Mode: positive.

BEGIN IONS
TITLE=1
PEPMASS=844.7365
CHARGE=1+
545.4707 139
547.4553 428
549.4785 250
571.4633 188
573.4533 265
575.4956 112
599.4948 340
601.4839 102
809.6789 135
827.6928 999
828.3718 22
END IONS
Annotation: Ion formula C53H98NO6+; adduct and structure open. A better scan would help confirm this. Elutes at 26.7 min.

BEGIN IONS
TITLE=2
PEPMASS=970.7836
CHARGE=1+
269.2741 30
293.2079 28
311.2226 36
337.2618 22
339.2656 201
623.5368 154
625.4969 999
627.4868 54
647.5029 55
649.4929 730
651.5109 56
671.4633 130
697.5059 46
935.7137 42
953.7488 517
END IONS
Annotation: Ion formula probably C63H104NO6+. A better scan would help confirm this. Elutes at 26.6 min.

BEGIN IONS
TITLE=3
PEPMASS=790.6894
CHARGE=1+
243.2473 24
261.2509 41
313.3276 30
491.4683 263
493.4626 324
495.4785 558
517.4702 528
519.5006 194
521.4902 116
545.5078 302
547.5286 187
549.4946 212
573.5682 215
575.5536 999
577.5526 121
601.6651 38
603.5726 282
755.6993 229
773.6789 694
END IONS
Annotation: Ion formula C49H92NO6+; adduct and structure open. A better scan would help confirm this. Elutes at 26.1 min.

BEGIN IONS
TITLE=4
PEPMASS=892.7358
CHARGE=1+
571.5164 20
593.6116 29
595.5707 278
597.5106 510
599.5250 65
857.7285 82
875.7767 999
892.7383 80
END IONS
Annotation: Ion formula C57H98NO6+; adduct and structure open. A better scan would help confirm this. Much of the strong signal is not assigned to this ion. Elutes at 25.8 min.

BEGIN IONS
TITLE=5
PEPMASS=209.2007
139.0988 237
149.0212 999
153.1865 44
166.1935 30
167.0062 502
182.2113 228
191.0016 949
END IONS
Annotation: Ion formula C13H25N2+; adduct and structure open. A better scan would help confirm this. Much of the strong signal is not assigned to this ion. Elutes at 25.9 min.

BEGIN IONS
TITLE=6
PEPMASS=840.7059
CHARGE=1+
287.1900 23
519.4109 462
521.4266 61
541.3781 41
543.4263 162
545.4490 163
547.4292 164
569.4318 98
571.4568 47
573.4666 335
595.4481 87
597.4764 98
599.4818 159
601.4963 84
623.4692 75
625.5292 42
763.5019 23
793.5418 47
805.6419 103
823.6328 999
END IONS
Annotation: Ion formula probably C53H94NO6+. Much of the strong signal is not assigned to this ion. Elutes at 25.8 min.

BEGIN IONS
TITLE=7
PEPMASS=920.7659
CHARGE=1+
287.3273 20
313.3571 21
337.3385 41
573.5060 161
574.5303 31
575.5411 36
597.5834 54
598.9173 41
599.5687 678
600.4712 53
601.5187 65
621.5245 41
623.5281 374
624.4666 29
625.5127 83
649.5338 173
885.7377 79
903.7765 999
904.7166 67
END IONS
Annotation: Ion formula probably C59H102NO6+. A better scan would help confirm this. Elutes at 26.5 min.

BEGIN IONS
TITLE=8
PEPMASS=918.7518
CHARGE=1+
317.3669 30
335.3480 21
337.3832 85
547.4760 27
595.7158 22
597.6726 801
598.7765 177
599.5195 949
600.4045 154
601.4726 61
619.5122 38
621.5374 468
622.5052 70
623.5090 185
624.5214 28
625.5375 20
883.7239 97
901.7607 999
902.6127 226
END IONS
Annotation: Ion formula probably C59H100NO6+. Elutes at 26.1 min.

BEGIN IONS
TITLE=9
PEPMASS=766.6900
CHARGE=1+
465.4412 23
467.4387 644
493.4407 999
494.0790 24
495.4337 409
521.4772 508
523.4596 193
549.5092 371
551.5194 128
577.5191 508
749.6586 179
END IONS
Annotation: Ion formula probably C47H92NO6+. A better scan would help confirm this. Much of the strong signal is not assigned to this ion. Elutes at 26.5 min.

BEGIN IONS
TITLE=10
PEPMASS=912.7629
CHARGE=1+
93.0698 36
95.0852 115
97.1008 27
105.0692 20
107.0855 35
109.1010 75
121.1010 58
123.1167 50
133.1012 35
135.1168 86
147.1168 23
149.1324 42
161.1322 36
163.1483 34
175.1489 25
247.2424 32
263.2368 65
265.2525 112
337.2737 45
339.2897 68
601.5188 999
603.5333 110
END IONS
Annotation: Ion formula probably C57H102NO7+. Elutes at 26.2 min.
Peak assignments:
  95.0852 = C7H11+
  109.1010 = C8H13+
  121.1010 = C9H13+
  123.1167 = C9H15+
  135.1168 = C10H15+
  149.1324 = C11H17+
  263.2368 = C18H31O+
  265.2525 = C18H33O+
  337.2737 = C21H37O3+
  339.2897 = C21H39O3+
  601.5188 = C39H69O4+
  603.5333 = C39H71O4+

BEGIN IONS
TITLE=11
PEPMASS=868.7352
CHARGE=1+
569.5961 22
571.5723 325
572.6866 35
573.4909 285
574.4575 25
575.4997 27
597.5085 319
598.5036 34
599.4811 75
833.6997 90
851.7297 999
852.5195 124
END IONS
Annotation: Ion formula C55H98NO6+; adduct and structure open. Elutes at 26.1 min.

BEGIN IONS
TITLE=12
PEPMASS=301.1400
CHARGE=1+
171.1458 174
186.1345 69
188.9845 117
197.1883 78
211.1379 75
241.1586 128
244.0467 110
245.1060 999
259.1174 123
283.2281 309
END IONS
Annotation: Ion formula probably C16H22NaO4+. A better scan would help confirm this. Elutes at 26.0 min.

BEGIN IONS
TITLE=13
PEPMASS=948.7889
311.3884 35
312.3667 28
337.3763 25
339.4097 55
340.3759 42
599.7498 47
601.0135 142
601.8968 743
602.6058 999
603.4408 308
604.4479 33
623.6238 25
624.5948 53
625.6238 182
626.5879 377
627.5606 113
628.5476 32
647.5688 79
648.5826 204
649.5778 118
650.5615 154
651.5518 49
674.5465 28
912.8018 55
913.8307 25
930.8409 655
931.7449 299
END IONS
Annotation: Ion formula probably C61H104NO6+. What was isolated is the M+2 isotope of that ion. Elutes at 26.8 min.

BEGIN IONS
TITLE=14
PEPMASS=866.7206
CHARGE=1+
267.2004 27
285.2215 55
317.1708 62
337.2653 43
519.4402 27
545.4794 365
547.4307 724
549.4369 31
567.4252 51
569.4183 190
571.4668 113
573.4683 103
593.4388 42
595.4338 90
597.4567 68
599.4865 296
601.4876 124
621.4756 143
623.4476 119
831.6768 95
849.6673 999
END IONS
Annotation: Ion formula probably C55H96NO6+. Elutes at 26.0 min.

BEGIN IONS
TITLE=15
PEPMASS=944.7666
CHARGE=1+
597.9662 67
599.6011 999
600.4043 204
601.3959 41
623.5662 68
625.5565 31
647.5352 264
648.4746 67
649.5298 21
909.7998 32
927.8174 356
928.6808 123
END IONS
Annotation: Ion formula probably C61H102NO6+. (p = 0.70). Elutes at 26.3 min.
Peak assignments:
  599.6011 = C41H77NO+•

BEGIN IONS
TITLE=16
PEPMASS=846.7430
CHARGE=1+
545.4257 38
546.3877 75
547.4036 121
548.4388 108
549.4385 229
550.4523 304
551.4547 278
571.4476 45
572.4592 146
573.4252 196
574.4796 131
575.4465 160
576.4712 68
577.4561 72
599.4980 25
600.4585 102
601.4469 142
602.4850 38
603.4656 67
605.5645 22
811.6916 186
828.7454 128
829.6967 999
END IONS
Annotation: Ion formula probably C53H98NO6+. What was isolated is the M+2 isotope of that ion. Elutes at 26.7 min.

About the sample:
Source: Homo sapiens
Run details: method: LC-MS positive mode, Orbitrap Velos, CSH column; extract: modified Folch chloroform/methanol; material: plasma
Study: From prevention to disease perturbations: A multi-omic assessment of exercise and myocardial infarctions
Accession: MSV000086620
